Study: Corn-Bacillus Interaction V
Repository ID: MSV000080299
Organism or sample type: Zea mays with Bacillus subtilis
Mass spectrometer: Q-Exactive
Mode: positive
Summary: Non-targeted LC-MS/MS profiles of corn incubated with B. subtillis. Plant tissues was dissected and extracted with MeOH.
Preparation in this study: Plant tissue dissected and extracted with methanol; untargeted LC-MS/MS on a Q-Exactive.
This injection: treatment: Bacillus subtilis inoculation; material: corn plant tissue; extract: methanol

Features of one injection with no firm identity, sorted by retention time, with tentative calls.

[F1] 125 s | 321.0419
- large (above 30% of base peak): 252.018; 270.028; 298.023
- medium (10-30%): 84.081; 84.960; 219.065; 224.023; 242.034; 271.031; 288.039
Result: Probably not a sample metabolite as such: calcium adduct ion, CaC12H13N2O6+.

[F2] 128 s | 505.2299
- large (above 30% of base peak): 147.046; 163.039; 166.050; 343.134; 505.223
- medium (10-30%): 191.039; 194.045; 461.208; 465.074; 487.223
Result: Formula: undetermined. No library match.

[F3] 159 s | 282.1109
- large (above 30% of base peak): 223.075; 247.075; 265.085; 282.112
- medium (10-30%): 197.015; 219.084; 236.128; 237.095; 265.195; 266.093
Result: Neutral losses: NH3 to 265.085. Tentative formulas, best first: C17H16NO3+ (54% of fragment height). Under C17H16NO3+: main product ions: 265.085 C17H13O3+, 247.075 C17H11O2+, 223.075 C15H11O2+. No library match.

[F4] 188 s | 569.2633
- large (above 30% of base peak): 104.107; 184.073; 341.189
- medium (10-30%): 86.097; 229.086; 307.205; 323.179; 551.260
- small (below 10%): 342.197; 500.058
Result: Fragments with one fitting formula: 104.107 C5H14NO+, 86.097 C5H12N+. Possible markers: 104.107 (choline). Formula: undetermined. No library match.

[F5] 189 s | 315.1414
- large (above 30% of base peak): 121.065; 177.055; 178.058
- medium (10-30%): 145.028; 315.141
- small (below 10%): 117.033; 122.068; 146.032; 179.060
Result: Best ion formula, uncertain: C18H20NO4+. The selected precursor is its M+1 isotope peak.

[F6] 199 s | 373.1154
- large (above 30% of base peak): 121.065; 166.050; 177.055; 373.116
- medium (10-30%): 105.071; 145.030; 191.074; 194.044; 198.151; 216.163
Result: Fragments with one fitting formula: 105.071 C8H9+. Formula: undetermined. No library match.

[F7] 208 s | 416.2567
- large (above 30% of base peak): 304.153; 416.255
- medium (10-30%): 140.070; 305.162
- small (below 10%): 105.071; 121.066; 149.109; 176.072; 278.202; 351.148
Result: Fragments with one fitting formula: 121.066 C8H9O+, 105.071 C8H9+. Formula: undetermined. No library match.

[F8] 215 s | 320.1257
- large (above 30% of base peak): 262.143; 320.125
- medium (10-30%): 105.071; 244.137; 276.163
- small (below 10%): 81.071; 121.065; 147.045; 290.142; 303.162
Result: Composition C18H19NNaO3+; not identified further. Another ion of the same compound would help confirm this.

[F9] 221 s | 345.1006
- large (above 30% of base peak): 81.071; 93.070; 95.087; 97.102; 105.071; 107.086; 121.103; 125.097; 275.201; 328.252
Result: Fragments with one fitting formula: 107.086 C8H11+, 105.071 C8H9+, 97.102 C7H13+, 95.087 C7H11+, 93.070 C7H9+, 81.071 C6H9+. Formula: undetermined. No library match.

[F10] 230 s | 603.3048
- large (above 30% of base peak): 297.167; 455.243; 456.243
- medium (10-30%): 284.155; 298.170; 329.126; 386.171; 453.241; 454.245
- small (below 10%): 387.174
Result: Formula: undetermined. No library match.

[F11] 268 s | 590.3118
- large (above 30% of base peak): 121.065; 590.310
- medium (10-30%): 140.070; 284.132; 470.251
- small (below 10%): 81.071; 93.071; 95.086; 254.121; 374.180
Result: Fragments with one fitting formula: 95.086 C7H11+, 93.071 C7H9+, 81.071 C6H9+. Formula: undetermined. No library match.

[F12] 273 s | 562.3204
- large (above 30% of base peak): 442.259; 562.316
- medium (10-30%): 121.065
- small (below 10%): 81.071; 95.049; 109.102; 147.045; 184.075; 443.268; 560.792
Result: Fragments with one fitting formula: 109.102 C8H13+, 81.071 C6H9+. Formula: undetermined. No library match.

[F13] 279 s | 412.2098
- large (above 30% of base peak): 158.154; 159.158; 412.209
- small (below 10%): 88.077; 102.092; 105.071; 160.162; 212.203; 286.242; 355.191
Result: Fragments with one fitting formula: 105.071 C8H9+, 102.092 C5H12NO+, 88.077 C4H10NO+. Formula: undetermined. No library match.

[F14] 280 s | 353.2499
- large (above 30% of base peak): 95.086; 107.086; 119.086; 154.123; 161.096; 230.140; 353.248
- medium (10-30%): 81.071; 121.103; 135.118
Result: Fragments with one fitting formula: 119.086 C9H11+, 107.086 C8H11+, 95.086 C7H11+, 81.071 C6H9+. Formula: undetermined. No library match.

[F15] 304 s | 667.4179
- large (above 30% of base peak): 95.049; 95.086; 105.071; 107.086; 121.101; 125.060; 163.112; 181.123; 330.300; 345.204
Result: Best ion formula, uncertain: C38H60NaO8+. Another ion of the same compound would help confirm this.
Fragment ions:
  95.049 C6H7O+
  95.086 C7H11+
  105.071 C8H9+
  107.086 C8H11+
  121.101 C9H13+
  125.060 C7H9O2+
  163.112 C11H15O+
  181.123 C11H17O2+
  345.204 C19H30NaO4+

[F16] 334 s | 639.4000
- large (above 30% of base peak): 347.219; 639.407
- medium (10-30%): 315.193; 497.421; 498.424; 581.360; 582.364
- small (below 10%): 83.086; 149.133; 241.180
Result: Best ion formula, uncertain: C40H56NaO5+. This scan alone may not settle the call.
Fragment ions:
  83.086 C6H11+
  149.133 C11H17+
  241.180 C14H25O3+
  315.193 C18H28NaO3+
  498.424 C37H54+•
  639.407 precursor

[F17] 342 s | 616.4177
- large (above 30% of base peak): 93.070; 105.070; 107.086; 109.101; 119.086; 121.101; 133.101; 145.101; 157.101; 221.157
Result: Fragments with one fitting formula: 157.101 C12H13+, 145.101 C11H13+, 133.101 C10H13+, 121.101 C9H13+, 119.086 C9H11+, 109.101 C8H13+, 107.086 C8H11+, 105.070 C8H9+, 93.070 C7H9+. Formula: undetermined. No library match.

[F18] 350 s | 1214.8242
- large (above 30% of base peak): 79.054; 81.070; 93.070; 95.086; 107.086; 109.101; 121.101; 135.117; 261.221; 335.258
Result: Fragments with one fitting formula: 135.117 C10H15+, 121.101 C9H13+, 109.101 C8H13+, 107.086 C8H11+, 95.086 C7H11+, 93.070 C7H9+, 81.070 C6H9+, 79.054 C6H7+. Formula: undetermined. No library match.

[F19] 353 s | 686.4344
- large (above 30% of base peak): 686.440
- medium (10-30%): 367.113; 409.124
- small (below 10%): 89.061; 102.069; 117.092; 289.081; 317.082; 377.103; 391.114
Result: Fragments with one fitting formula: 89.061 C4H9O2+. Possible markers: 89.061 (polyethylene glycol unit). Formula: undetermined. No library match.

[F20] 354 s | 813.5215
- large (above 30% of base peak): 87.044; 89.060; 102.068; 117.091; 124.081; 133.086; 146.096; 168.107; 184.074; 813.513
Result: Fragments with one fitting formula: 146.096 C10H12N+, 89.060 C4H9O2+, 87.044 C4H7O2+. Possible markers: 89.060 (polyethylene glycol unit). Formula: undetermined. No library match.

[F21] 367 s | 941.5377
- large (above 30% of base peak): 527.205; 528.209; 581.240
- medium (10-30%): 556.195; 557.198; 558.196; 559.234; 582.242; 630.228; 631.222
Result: Best ion formula, uncertain: C55H74N4NaO8+. Another ion of the same compound would help confirm this.
Fragment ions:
  631.222 C36H34NNaO8+•

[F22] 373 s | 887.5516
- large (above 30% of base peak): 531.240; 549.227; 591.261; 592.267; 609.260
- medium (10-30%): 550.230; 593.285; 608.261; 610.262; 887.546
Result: Formula: undetermined. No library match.

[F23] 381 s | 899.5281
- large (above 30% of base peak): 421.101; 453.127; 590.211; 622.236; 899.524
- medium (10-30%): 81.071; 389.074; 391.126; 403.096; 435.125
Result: Fragments with one fitting formula: 81.071 C6H9+. Formula: undetermined. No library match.

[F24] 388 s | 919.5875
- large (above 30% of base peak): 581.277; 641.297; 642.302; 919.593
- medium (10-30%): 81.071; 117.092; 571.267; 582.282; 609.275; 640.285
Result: Best ion formula, uncertain: C56H79N4O7+. Another ion of the same compound would help confirm this.
Fragment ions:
  81.071 C6H9+
  571.267 C35H39O7+
  581.277 C34H37N4O5+
  609.275 C37H39NO7+•
  640.285 C36H40N4O7+•
  641.297 C36H41N4O7+
  919.593 precursor

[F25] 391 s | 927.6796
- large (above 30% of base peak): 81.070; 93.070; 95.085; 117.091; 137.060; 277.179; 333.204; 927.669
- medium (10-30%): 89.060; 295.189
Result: Fragments with one fitting formula: 95.085 C7H11+, 93.070 C7H9+, 89.060 C4H9O2+, 81.070 C6H9+. Possible markers: 89.060 (polyethylene glycol unit). Formula: undetermined. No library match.

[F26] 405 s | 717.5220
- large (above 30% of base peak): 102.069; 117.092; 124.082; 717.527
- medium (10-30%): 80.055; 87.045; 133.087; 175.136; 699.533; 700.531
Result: Fragments with one fitting formula: 87.045 C4H7O2+. Formula: undetermined. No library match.

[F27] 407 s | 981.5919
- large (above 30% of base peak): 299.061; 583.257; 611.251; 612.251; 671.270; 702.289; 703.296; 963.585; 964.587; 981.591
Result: Neutral losses: H2O to 963.585. Formula: undetermined. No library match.

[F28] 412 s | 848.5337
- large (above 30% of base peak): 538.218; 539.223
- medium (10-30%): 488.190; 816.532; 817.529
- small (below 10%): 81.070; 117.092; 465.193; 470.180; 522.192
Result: Fragments with one fitting formula: 117.092 C6H13O2+, 81.070 C6H9+. Formula: undetermined. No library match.

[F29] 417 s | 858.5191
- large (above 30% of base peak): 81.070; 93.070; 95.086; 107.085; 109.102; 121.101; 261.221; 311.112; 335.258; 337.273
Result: Fragments with one fitting formula: 121.101 C9H13+, 107.085 C8H11+, 95.086 C7H11+, 93.070 C7H9+, 81.070 C6H9+. Formula: undetermined. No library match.

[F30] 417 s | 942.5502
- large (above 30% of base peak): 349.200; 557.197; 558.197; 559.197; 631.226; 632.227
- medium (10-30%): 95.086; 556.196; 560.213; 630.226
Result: Fragments with one fitting formula: 95.086 C7H11+. Formula: undetermined. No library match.

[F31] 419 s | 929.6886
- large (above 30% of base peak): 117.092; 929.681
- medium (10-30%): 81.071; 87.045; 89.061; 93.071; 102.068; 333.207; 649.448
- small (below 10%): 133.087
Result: Fragments with one fitting formula: 93.071 C7H9+, 89.061 C4H9O2+, 87.045 C4H7O2+, 81.071 C6H9+. Possible markers: 89.061 (polyethylene glycol unit). Formula: undetermined. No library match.
